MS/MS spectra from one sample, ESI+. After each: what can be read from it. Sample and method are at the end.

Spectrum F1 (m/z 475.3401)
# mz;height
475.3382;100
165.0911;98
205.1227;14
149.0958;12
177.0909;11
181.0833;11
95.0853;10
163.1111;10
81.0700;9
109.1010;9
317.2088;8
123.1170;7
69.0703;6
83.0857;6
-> Small ions: 165.0911 C10H13O2+, 149.0958 C10H13O+, 123.1170 C9H15+, 109.1010 C8H13+, 95.0853 C7H11+, 83.0857 C6H11+, 81.0700 C6H9+, 69.0703 C5H9+. Tentative formulas, best first: C27H48NaO5+ (91% of fragment height). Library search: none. RT 429 s.

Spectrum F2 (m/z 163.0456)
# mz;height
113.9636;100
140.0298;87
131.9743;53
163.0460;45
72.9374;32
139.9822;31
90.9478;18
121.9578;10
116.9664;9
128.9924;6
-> Likely inorganic or metal-containing ion. Confidence 0.80. RT 732 s.

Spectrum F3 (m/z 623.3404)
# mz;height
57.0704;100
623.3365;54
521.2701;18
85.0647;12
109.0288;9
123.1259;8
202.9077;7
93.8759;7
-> Small ions: 109.0288 C6H5O2+, 85.0647 C5H9O+, 57.0704 C4H9+. Formula: undetermined. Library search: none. RT 477 s.

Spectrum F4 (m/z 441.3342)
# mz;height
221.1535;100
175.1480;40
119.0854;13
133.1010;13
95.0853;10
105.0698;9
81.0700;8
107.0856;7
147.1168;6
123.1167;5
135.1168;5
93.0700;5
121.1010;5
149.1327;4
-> Ion formula probably C27H46NaO3+. Another ion of the same compound would help confirm this. Confidence 0.76. RT 527 s.
Assigned peaks: 221.1535: C14H21O2+; 175.1480: C13H19+; 149.1327: C11H17+; 147.1168: C11H15+; 135.1168: C10H15+; 133.1010: C10H13+; 123.1167: C9H15+; 119.0854: C9H11+; 107.0856: C8H11+; 105.0698: C8H9+; 95.0853: C7H11+; 93.0700: C7H9+; 81.0700: C6H9+

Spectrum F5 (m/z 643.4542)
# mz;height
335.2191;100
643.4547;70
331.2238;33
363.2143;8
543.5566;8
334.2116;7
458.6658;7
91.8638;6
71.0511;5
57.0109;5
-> Ion formula probably C37H64NaO7+. Another ion of the same compound would help confirm this. Confidence 0.72. RT 546 s.
Assigned peaks: 643.4547: precursor; 363.2143: C19H32NaO5+; 335.2191: C18H32NaO4+; 331.2238: C19H32NaO3+

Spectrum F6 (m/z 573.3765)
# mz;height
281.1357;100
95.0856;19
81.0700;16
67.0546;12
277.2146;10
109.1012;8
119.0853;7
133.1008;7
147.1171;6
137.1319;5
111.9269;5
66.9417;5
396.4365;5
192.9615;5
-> Ion formula probably C38H51O4+. What was isolated is the M+2 isotope of that ion. RT 525 s.

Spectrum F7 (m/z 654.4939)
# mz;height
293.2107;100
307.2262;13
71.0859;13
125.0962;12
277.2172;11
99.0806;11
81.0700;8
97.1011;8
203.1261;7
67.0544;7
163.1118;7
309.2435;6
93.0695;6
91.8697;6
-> Ion C37H68NO8+, likely [M+NH4]+ of C37H64O8; structure open. This scan alone may not settle the call. Confidence 0.85. RT 484 s.
Assigned peaks: 307.2262: C19H31O3+; 293.2107: C18H29O3+; 277.2172: C18H29O2+; 163.1118: C11H15O+; 125.0962: C8H13O+; 99.0806: C6H11O+; 97.1011: C7H13+; 93.0695: C7H9+; 81.0700: C6H9+; 71.0859: C5H11+; 67.0544: C5H7+

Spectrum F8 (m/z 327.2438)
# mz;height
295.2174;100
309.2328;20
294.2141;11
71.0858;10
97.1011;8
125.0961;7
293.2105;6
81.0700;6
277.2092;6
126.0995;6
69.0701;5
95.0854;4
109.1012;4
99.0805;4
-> Neutral losses: H2O to 309.2328, CH4O to 295.2174. Tentative formulas, best first: C21H31N2O+ (78% of fragment height). Top candidate: [M+H]+ of C21H30N2O. Assuming C21H31N2O+: assigned ions: 309.2328 C21H29N2+, 295.2174 C20H27N2+, 125.0961 C8H13O+, 109.1012 C8H13+, 99.0805 C6H11O+, 97.1011 C7H13+, 95.0854 C7H11+, 81.0700 C6H9+, 71.0858 C5H11+, 69.0701 C5H9+. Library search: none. RT 423 s.

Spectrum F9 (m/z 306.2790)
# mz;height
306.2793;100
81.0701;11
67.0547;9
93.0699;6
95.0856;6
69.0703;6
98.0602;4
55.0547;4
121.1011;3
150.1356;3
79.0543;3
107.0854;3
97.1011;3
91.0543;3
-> Likely the lipid FA 20:3 amide (C20H35NO, [M+H]+). Confidence 0.83. RT 435 s.
Assigned peaks: 306.2793: precursor; 107.0854: C8H11+; 98.0602: C5H8NO+; 97.1011: C7H13+; 95.0856: C7H11+; 93.0699: C7H9+; 91.0543: C7H7+; 81.0701: C6H9+; 79.0543: C6H7+; 69.0703: C5H9+; 67.0547: C5H7+; 55.0547: C4H7+

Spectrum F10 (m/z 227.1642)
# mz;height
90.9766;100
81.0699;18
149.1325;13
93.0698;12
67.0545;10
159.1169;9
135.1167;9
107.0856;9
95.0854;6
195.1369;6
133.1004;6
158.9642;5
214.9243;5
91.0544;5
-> Ion formula C13H23O3+; adduct and structure open. Some main peaks are unassigned, so the spectrum may be mixed. RT 570 s.

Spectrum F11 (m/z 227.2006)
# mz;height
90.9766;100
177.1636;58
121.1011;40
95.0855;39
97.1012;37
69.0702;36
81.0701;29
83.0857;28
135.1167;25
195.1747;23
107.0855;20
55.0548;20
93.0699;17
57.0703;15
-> Ion formula C14H27O2+; adduct and structure open. Confidence 1.00. RT 482 s.
Assigned peaks: 195.1747: C13H23O+; 177.1636: C13H21+; 107.0855: C8H11+; 97.1012: C7H13+; 95.0855: C7H11+; 93.0699: C7H9+; 83.0857: C6H11+; 81.0701: C6H9+; 69.0702: C5H9+; 57.0703: C4H9+; 55.0548: C4H7+

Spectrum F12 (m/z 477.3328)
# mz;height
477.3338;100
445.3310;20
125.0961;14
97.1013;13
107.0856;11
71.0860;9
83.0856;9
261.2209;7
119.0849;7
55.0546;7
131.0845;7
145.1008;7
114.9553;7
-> Ion formula probably C30H46NaO3+. Another ion of the same compound would help confirm this. Confidence 0.72. RT 461 s.
Assigned peaks: 477.3338: precursor; 261.2209: C18H29O+; 145.1008: C11H13+; 131.0845: C10H11+; 125.0961: C8H13O+; 119.0849: C9H11+; 107.0856: C8H11+; 97.1013: C7H13+; 83.0856: C6H11+; 71.0860: C5H11+; 55.0546: C4H7+

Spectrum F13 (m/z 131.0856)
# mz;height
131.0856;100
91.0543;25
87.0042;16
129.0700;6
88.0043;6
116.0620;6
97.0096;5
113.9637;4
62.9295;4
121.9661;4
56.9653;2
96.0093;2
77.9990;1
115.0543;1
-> Ion formula C10H11+; adduct and structure open. RT 441 s.

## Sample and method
Source given for the study: environmental samples
Mass spectrometer: Q Exactive
Study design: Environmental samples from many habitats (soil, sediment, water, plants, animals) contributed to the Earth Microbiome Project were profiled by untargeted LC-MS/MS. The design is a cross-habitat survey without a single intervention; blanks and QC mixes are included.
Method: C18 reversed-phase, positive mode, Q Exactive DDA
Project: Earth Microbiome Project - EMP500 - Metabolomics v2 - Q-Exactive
